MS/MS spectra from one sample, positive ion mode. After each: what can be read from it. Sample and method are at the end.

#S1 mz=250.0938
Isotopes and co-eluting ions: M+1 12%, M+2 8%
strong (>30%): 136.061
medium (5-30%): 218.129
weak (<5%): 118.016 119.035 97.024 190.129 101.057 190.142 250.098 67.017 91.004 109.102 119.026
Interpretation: Ion C10H12N5O3+, likely [M+H]+ of C10H11N5O3; structure open. Estimated probability 0.83. Observed at 96 s.
Fragment ions: 136.061: C5H6N5+ (C5H6O3 lost)
Ranked candidates for C10H11N5O3 [M+H]+: Nc1ncnc2c1ncn2C1OC(CO)C=C1O: 0.10; Nc1ncnc2c1ncn2C1C=C(O)C(CO)O1 (in silico): 0.06; Nc1ncnc2c1ncn2C1OC(CO)C2OC21: 0.03; something else: 0.81

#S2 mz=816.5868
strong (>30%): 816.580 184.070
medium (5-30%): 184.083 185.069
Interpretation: Best ion formula, uncertain: C46H84NNaO7P+. This ion alone may not settle the call. Estimated probability 0.73. Observed at 89 s.

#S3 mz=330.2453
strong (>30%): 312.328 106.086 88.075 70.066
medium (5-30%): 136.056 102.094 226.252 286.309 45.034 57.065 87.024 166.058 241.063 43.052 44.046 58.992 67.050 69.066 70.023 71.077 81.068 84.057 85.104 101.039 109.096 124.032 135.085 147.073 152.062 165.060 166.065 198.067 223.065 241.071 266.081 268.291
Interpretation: Fragments with one fitting formula: 106.086 C4H12NO2+, 101.039 C8H5+, 88.075 C4H10NO+, 70.066 C4H8N+, 45.034 C2H5O+. The spectrum may be mixed. Observed at 95 s.

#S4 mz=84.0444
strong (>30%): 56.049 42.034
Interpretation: Best ion formula, uncertain: C4H6NO+. Estimated probability 0.80. The spectrum may be mixed. Observed at 95 s.
Fragment ions: 42.034: C2H4N+ (C2H2O lost); 56.049: C3H6N+ (CO lost)

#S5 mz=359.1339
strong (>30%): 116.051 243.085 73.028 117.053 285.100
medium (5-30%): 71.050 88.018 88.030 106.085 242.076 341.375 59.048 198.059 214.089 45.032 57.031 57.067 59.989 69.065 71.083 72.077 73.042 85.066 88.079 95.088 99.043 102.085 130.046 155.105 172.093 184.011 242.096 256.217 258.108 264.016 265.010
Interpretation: Tentatively Riboflavin, Cc1cc2nc3c(=O)[nH]c(=O)nc-3n(CC(O)C(O)C(O)CO)c2cc1C (C17H20N4O6, [M+H-H2O]+). Estimated probability 0.56. The spectrum may be mixed. Observed at 93 s.
Fragment ions: 59.048: C3H7O+; 71.050: C4H7O+; 73.028: C3H5O2+; 99.043: C5H7O2+; 116.051: C8H6N+; 242.076: C9H12N3O5+ (C8H7N lost)
Ranked candidates for C17H20N4O6 [M+H-H2O]+: Riboflavin, Cc1cc2nc3c(=O)[nH]c(=O)nc-3n(CC(O)C(O)C(O)CO)c2cc1C: 0.56; something else: 0.44

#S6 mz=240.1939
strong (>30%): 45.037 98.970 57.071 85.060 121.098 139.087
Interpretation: Best ion formula, uncertain: C12H27NNaO2+. This ion alone may not settle the call. Much of the strong signal is not assigned to this ion. Observed at 89 s.

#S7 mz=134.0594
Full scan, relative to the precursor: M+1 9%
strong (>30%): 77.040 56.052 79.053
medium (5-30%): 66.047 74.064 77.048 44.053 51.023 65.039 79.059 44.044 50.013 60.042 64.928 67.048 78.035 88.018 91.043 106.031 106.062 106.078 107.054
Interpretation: Best ion formula, uncertain: C8H8NO+. Possibly formed in the source. Much of the strong signal is not assigned to this ion. Observed at 98 s.

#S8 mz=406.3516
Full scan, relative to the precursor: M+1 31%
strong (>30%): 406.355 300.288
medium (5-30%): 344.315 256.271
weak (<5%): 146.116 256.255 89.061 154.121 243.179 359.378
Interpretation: Ion C22H48NO5+, likely [M+H]+ of C22H47NO5; structure open. This scan alone may not settle the call. Estimated probability 0.78. Observed at 93 s.
Fragment ions: 300.288: C18H38NO2+ (C4H10O3 lost); 344.315: C20H42NO3+ (C2H6O2 lost); 406.355: C22H48NO5+ (precursor)
Ranked candidates for C22H47NO5 [M+H]+: CCCCCCCCCCCCN(CCOCCO)CCOCCOCCO: 0.35; something else: 0.65

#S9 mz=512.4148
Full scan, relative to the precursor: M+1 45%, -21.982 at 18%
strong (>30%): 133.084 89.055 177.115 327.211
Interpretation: Best ion formula, uncertain: C26H58NO8+. Much of the strong signal is not assigned to this ion. Observed at 88 s.

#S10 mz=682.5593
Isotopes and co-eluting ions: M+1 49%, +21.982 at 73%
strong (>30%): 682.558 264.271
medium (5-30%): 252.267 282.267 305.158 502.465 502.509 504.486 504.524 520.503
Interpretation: Best ion formula, uncertain: C40H76NO7+. Observed at 88 s.

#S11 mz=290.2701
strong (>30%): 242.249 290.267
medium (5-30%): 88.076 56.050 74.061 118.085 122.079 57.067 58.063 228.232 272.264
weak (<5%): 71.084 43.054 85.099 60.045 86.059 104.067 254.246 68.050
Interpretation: Ion C16H36NO3+, likely [M+H]+ of C16H35NO3; structure open. Class: Organonitrogen compounds. This scan alone may not settle the call. Estimated probability 0.84. Observed at 99 s.
Fragment ions: 43.054: C3H7+; 56.050: C3H6N+; 71.084: C5H11+; 74.061: C3H8NO+; 88.076: C4H10NO+; 118.085: C5H12NO2+ (C11H24O lost); 228.232: C14H30NO+ (C2H6O2 lost); 242.249: C15H32NO+ (CH4O2 lost); 290.267: C16H36NO3+ (precursor)
Ranked candidates for C16H35NO3 [M+H]+: N,N-bis(2-hydroxyethyl)dodecan-1-amine oxide, CCCCCCCCCCCC[N+]([O-])(CCO)CCO: 0.44; something else: 0.56

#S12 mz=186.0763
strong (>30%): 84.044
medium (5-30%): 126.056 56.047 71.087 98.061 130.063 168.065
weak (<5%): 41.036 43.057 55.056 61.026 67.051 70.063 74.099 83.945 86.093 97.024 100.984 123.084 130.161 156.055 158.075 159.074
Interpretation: Best ion formula, uncertain: C8H12NO4+. Estimated probability 0.88. The spectrum may be mixed. Observed at 94 s.
Fragment ions: 71.087: C5H11+ (C3HNO4 lost); 84.044: C4H6NO+ (C4H6O3 lost); 98.061: C5H8NO+ (C3H4O3 lost); 168.065: C8H10NO3+ (H2O lost)

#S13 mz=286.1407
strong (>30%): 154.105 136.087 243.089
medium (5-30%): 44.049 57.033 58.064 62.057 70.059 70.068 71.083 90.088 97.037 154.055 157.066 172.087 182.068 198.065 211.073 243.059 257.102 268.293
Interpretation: Best ion formula, uncertain: C12H20N3O5+. The call may need more than this one scan. Observed at 88 s.

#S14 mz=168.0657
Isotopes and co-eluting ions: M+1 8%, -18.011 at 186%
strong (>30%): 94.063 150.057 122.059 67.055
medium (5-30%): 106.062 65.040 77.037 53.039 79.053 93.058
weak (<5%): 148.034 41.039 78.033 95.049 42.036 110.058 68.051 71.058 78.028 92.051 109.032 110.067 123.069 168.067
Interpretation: Ion formula C8H10NO3+; adduct and structure open. This ion alone may not settle the call. Observed at 89 s.

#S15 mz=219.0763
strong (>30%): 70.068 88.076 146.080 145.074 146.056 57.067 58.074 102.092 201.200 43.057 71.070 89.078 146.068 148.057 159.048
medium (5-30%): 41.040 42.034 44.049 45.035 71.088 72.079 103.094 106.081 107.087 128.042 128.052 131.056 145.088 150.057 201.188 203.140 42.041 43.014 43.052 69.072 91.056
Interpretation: Best ion formula, uncertain: C11H11N2O3+. The call may need more than this one scan. Much of the strong signal is not assigned to this ion. The spectrum may be mixed. Observed at 89 s.

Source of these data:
Organism: Homo sapiens
MS platform: ABI Sciex 6600 TripleTOF
Run details: genotype: wild type; strain: PLC/PRF/5 (PLC) hepatocellular carcinoma cell line; material: Cultured cells; chromatography: HILIC; ACQUITY UPLC BEH Amide (100 x 2.1mm,1.7um)
Study: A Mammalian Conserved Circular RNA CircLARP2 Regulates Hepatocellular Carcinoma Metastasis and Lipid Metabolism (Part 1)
